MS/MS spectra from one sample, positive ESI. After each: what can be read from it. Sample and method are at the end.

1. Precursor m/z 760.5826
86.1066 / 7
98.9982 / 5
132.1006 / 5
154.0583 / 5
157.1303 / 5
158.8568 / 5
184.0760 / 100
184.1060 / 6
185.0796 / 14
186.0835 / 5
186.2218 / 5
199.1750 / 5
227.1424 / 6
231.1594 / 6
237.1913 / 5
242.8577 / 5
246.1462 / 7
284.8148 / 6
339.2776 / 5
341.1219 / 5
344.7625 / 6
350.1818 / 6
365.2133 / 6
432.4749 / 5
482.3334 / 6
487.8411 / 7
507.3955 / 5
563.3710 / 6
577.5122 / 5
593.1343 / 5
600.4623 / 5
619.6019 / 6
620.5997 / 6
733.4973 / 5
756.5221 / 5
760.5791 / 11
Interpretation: Likely the lipid PC 34:1 (C42H82NO8P, [M+H]+). Estimated probability 0.74. Eluted at 10.0 min.
Peak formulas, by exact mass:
- 760.5791: precursor
- 620.5997: C40H78NO3+
- 619.6019: C41H79O3+
- 600.4623: C30H67NO8P+
- 563.3710: C29H56O8P+
- 231.1594: C12H23O4+
- 227.1424: C16H19O+
- 186.2218: C12H28N+
- 184.0760: C12H10NO+

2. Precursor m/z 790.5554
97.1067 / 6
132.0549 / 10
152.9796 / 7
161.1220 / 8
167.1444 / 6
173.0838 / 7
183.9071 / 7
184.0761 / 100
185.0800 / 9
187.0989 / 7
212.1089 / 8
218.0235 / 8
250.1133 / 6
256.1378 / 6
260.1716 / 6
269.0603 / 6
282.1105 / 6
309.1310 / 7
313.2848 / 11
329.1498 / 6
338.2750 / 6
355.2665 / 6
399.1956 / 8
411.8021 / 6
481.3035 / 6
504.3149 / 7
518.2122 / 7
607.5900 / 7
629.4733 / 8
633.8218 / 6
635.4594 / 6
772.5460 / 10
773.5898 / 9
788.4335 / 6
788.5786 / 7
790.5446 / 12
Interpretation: Best ion formula, uncertain: C42H81NO10P+. Estimated probability 0.57. Eluted at 8.9 min.
Peak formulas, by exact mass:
- 772.5460: C42H79NO9P+ loss of H2O
- 629.4733: C32H70O9P+
- 329.1498: C16H26O5P+
- 282.1105: C10H21NO6P+
- 184.0761: C12H10NO+

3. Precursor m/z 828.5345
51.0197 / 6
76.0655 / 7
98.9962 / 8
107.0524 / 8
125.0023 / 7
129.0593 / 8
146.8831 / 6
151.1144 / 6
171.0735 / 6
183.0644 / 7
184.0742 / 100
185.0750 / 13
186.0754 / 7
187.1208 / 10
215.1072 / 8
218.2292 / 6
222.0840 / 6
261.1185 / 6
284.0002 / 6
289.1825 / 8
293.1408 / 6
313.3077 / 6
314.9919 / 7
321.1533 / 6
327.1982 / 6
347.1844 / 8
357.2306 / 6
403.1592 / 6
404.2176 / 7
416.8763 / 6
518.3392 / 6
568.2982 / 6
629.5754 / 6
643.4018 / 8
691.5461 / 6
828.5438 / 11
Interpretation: Ion C44H79NO11P+, likely [M+H]+ of C44H78NO11P; structure open. Class: Glycerophospholipids. Estimated probability 0.74. Eluted at 8.8 min.
Peak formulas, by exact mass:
- 828.5438: precursor
- 691.5461: C42H76O5P+
- 518.3392: C30H49NO4P+
- 321.1533: C14H25O8+
- 215.1072: C14H15O2+
- 184.0742: C5H15NO4P+
- 183.0644: C9H11O4+
Candidates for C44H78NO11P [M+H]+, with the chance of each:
- CCCCCC=CCC1C(=CC2OC2CCCC(=O)OC(COC(=O)CCCCCCCCCCCCCCC)COP(=O)([O-])OCC[N+](C)(C)C)C(=O)CC1O, p=0.38
- CCC=CCC(O)C=CC1C2CC(OO2)C1CC=CCCCC(=O)OC(COC(=O)CCCCCCCCCCCCCCC)COP(=O)([O-])OCC[N+](C)(C)C, p=0.05
- not listed, p=0.57

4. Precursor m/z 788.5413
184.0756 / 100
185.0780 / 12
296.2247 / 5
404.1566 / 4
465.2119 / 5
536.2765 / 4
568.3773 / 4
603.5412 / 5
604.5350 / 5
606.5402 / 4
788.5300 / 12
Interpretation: A weak lead: PS 36:2, C42H78NO10P, [M+H]+. Estimated probability 0.62. Eluted at 9.3 min.
Peak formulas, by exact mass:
- 568.3773: C31H55NO6P+
- 184.0756: C12H10NO+

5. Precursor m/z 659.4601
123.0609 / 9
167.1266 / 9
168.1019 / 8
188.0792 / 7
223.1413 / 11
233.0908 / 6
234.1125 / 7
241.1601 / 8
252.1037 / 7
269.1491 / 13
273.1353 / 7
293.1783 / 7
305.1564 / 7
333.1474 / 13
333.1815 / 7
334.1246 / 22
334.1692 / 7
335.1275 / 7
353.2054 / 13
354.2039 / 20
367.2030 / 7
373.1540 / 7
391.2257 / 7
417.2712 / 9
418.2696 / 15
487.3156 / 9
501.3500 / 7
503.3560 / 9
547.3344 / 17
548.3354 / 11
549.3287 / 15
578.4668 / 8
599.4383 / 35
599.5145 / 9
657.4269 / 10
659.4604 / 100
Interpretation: Best ion formula, uncertain: C36H64N2NaO7+. This spectrum alone may not be enough to confirm it. Estimated probability 0.51. Eluted at 9.8 min.
Peak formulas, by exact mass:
- 659.4604: precursor
- 599.4383: C34H60N2NaO5+ loss of C2H4O2
- 578.4668: C34H62N2O5+•
- 547.3344: C28H48N2NaO7+
- 503.3560: C28H50NNaO5+•
- 501.3500: C24H50N2NaO7+
- 487.3156: C26H44N2NaO5+
- 417.2712: C22H38N2NaO4+
- 354.2039: C20H29NNaO3+
- 305.1564: C12H26NaO7+
- 293.1783: C20H23NO+•
- 269.1491: C13H21N2O4+
- 241.1601: C17H21O+
- 234.1125: C13H16NO3+
- 223.1413: C10H20N2NaO2+
- 168.1019: C9H14NO2+

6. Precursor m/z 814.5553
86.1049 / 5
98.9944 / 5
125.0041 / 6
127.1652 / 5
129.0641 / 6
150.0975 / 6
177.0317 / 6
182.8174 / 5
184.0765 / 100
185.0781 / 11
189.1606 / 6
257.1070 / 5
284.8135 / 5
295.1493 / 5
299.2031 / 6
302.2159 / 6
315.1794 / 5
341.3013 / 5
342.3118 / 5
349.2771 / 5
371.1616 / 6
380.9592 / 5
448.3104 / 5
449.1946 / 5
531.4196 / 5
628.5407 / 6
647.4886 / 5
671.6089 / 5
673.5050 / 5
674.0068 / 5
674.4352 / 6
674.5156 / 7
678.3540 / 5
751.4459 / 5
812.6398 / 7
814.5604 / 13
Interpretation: Likely the lipid PC 36:4;O2 (C44H80NO10P, [M+H]+). Estimated probability 0.74. Eluted at 9.5 min.
Peak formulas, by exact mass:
- 814.5604: precursor
- 674.5156: C37H73NO7P+
- 674.4352: C35H65NO9P+
- 647.4886: C39H67O7+
- 628.5407: C37H75NO4P+
- 449.1946: C20H34O9P+
- 371.1616: C18H28O6P+
- 315.1794: C16H27O6+
- 295.1493: C23H19+
- 184.0765: C12H10NO+
- 177.0317: C6H10O4P+

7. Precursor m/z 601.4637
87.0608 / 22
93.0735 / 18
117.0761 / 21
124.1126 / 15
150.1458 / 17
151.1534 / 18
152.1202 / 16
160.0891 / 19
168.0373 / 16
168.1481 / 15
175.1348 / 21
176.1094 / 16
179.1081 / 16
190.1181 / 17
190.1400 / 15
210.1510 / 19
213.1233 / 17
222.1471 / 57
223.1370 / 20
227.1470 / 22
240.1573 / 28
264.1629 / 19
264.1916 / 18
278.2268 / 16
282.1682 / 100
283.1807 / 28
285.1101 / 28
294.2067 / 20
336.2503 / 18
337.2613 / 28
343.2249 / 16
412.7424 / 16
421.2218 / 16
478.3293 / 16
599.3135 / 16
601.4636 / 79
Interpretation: Small ions: 124.1126 C8H14N+. Eluted at 9.8 min.

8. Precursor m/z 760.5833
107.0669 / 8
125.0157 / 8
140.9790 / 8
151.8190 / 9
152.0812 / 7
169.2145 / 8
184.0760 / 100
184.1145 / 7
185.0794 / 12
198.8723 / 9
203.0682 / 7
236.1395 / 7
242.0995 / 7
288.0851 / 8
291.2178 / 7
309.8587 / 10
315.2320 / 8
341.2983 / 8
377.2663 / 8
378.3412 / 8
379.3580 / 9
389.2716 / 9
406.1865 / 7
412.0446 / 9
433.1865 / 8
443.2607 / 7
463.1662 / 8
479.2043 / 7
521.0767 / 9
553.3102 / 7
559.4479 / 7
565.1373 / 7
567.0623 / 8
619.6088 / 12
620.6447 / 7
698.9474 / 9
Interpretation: Likely the lipid PC 34:1 (C42H82NO8P, [M+H]+). Estimated probability 0.74. Eluted at 8.4 min.
Peak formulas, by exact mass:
- 559.4479: C32H64O5P+
- 379.3580: C25H47O2+
- 377.2663: C23H37O4+
- 315.2320: C21H31O2+
- 291.2178: C15H31O5+
- 236.1395: C10H23NO3P+
- 203.0682: C5H16O6P+
- 184.0760: C12H10NO+

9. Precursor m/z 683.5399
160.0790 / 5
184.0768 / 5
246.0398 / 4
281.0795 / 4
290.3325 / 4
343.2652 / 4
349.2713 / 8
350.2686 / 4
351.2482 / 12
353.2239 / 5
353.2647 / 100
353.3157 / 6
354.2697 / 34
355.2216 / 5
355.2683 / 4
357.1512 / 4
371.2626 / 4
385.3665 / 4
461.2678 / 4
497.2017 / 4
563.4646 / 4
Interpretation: The ion is C38H76NaO8+. This scan alone may not settle the call. Estimated probability 0.93. Eluted at 8.5 min.
Peak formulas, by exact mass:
- 385.3665: C24H49O3+
- 353.2647: C19H38NaO4+
- 349.2713: C20H38NaO3+
- 343.2652: C23H35O2+

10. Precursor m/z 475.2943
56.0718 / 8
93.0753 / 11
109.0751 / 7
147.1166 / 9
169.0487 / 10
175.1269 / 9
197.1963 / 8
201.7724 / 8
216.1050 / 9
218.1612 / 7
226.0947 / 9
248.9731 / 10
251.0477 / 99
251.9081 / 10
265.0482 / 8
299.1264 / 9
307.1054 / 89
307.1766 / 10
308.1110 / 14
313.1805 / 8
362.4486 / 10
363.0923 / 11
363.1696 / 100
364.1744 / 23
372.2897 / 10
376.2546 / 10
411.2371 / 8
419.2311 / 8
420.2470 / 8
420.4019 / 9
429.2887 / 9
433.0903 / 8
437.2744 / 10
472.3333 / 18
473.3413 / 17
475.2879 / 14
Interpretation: The ion is C28H44O4P+. This scan alone may not settle the call. Eluted at 8.7 min.

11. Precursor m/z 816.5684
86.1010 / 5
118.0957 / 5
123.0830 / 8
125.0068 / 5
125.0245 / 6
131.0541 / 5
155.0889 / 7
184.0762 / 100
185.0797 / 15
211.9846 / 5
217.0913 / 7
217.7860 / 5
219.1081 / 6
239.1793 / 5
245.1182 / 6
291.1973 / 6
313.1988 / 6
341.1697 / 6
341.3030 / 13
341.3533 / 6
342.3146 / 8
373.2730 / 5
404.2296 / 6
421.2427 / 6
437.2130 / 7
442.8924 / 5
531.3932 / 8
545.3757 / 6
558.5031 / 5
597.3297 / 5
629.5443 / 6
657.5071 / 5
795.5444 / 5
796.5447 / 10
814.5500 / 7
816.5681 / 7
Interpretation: A weak lead: PC 36:3;O2, C44H82NO10P, [M+H]+. This scan alone may not settle the call. Estimated probability 0.57. Eluted at 9.4 min.
Peak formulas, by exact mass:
- 816.5681: precursor
- 558.5031: C33H69NO3P+
- 373.2730: C24H37O3+
- 342.3146: C24H40N+
- 341.3030: C21H41O3+
- 245.1182: C15H17O3+
- 239.1793: C18H23+
- 184.0762: C12H10NO+

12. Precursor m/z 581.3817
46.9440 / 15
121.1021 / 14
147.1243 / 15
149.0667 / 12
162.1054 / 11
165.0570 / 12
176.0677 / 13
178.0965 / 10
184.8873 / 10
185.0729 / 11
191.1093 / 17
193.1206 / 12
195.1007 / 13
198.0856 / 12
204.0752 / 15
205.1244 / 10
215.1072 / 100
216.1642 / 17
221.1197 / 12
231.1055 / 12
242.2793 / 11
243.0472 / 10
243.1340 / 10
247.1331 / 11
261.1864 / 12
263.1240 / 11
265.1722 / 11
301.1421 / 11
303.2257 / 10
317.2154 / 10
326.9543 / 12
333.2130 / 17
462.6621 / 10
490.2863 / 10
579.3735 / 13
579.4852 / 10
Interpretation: Small ions: 147.1243 C5H15N4O+, 121.1021 C9H13+. Eluted at 9.5 min.

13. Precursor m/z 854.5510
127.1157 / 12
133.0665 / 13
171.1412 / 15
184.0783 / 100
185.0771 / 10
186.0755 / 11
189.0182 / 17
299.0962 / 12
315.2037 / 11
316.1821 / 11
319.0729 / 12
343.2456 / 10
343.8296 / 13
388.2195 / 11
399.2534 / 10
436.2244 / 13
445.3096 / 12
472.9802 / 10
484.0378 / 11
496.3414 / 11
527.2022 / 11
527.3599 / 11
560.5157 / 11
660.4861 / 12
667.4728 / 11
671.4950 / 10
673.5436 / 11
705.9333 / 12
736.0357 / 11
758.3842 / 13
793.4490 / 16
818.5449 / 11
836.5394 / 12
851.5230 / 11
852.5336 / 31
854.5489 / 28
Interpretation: Best ion formula, uncertain: C46H81NO11P+. Eluted at 8.4 min.

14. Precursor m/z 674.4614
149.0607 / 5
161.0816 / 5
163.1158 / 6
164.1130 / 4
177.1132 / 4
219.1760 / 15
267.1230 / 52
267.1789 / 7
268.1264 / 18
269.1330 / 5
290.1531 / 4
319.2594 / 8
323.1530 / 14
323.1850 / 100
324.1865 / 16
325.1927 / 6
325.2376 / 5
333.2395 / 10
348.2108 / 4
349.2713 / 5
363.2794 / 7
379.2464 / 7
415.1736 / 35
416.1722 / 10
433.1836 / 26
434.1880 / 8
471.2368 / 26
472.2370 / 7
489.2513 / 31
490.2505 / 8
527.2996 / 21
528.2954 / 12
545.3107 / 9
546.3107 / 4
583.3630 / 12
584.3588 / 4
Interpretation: Tentatively CC(C)(C)c1cc(CCC(=O)OCC(CO)(CO)COC(=O)CCc2cc(C(C)(C)C)c(O)c(C(C)(C)C)c2)cc(C(C)(C)C)c1O (C39H60O8, [M+NH4]+). Class: Benzene and substituted derivatives. This scan alone may not settle the call. Estimated probability 0.68. Eluted at 8.6 min.
Peak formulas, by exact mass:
- 545.3107: C31H45O8+
- 489.2513: C27H37O8+
- 433.1836: C23H29O8+
- 379.2464: C22H35O5+
- 325.2376: C19H33O4+
- 323.1850: C18H27O5+
- 323.1530: C20H21NO3+•
- 290.1531: C20H20NO+
- 269.1330: C21H17+
- 267.1789: C12H27O6+
- 267.1230: C14H19O5+
- 161.0816: C7H13O4+
- 149.0607: C9H9O2+
Candidates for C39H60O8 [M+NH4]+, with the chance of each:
- CC(C)(C)c1cc(CCC(=O)OCC(CO)(CO)COC(=O)CCc2cc(C(C)(C)C)c(O)c(C(C)(C)C)c2)cc(C(C)(C)C)c1O, p=0.68
- not listed, p=0.32

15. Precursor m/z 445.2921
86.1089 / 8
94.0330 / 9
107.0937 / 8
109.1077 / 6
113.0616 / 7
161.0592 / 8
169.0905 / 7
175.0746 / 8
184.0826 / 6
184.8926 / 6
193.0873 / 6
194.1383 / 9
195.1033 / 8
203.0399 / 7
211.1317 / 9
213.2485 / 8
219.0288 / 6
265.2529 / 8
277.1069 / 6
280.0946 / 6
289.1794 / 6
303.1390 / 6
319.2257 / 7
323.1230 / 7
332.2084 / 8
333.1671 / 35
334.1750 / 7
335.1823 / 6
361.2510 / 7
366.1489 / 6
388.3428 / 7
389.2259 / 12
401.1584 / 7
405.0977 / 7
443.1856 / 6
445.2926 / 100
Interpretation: Best ion formula, uncertain: C25H42NaO5+. Another ion of the same compound would help confirm this. Eluted at 9.1 min.

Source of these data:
Sample origin: Mus musculus
Instrument: maXis
Preparation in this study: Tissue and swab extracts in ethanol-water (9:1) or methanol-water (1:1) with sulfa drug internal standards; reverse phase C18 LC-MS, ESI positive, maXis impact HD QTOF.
Genotype: germ free
Extract: ethanol-water (9:1)
Method: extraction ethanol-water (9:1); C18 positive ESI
Health: healthy
Sex: female
Title: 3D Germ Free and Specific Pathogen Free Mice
